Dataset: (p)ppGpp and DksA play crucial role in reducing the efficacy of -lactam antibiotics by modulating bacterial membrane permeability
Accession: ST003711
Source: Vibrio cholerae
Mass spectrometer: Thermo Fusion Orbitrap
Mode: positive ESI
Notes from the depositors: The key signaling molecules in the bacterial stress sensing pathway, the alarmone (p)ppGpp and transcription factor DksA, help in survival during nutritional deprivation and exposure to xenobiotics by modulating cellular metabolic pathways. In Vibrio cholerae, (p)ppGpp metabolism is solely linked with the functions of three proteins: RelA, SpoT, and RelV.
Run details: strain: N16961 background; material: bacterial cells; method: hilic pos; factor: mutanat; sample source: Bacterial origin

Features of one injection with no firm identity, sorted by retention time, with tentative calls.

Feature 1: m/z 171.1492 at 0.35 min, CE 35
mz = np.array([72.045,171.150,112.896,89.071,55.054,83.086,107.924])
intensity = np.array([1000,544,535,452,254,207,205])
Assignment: Tentatively 3-Cyclohexyl-1,1-dimethylurea, CN(C)C(=O)NC1CCCCC1 (C9H18N2O, [M+H]+).
Chance of each structure for C9H18N2O [M+H]+: 3-Cyclohexyl-1,1-dimethylurea, CN(C)C(=O)NC1CCCCC1: 0.60; N,N,4,4,6-pentamethyl-5,6-dihydro-1,3-oxazin-2-amine, CC1CC(C)(C)N=C(N(C)C)O1: 0.05; none of these: 0.35
Peak assignments: 55.054 C4H7+; 72.045 C3H6NO+; 83.086 C6H11+; 89.071 C3H9N2O+; 171.150 precursor

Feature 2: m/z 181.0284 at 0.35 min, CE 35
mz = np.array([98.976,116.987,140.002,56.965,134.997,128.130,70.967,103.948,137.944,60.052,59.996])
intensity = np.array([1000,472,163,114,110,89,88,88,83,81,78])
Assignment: Reads as inorganic or metal-containing ion.

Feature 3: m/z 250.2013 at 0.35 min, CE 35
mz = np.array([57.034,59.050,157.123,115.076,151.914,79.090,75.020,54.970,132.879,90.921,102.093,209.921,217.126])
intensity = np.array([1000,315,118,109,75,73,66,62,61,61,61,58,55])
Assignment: C12H28NO4+; most likely C12H24O4 as [M+NH4]+. No structure assigned. This scan alone may not settle the call.
Chance of each structure for C12H24O4 [M+NH4]+: C=CCOCC(C)OCC(C)OCC(C)O: 0.31; 2-[2-(2-prop-2-enoxypropoxy)propoxy]propan-1-ol, C=CCOC(C)COC(C)COC(C)CO: 0.07; none of these: 0.62
Peak assignments: 57.034 C3H5O+; 59.050 C3H7O+; 115.076 C6H11O2+; 157.123 C9H17O2+

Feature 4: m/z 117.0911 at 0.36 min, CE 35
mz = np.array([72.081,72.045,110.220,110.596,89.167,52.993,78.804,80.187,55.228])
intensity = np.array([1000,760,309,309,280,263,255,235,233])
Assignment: The ion is C6H13O2+. May be an in-source fragment. Much of the strong signal is not assigned to this ion.

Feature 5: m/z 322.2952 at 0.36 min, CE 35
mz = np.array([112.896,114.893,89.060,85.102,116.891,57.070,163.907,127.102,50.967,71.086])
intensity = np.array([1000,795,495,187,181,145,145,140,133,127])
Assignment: Not annotated. The spectrum may be mixed.

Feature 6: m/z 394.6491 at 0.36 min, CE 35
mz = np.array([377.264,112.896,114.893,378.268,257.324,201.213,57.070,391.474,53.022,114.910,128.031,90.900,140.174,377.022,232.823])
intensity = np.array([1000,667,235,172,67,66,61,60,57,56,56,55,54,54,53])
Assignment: Reads as inorganic or metal-containing ion. This scan alone may not settle the call.

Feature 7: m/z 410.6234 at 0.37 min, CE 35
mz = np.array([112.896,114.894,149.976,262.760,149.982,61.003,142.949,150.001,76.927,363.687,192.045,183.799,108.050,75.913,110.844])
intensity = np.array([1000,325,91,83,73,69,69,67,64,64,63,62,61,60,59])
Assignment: Reads as inorganic or metal-containing ion.

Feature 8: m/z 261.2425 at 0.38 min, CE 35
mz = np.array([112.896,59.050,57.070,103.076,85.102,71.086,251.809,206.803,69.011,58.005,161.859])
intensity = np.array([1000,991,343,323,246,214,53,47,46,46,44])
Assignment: C15H33O3+; most likely C15H32O3 as [M+H]+. No structure assigned. Likely class: Organooxygen compounds.
Chance of each structure for C15H32O3 [M+H]+: 1-[2-(2-methoxyethoxy)ethoxy]decane, CCCCCCCCCCOCCOCCOC: 0.45; none of these: 0.55
Peak assignments: 57.070 C4H9+; 59.050 C3H7O+; 71.086 C5H11+; 85.102 C6H13+; 103.076 C5H11O2+
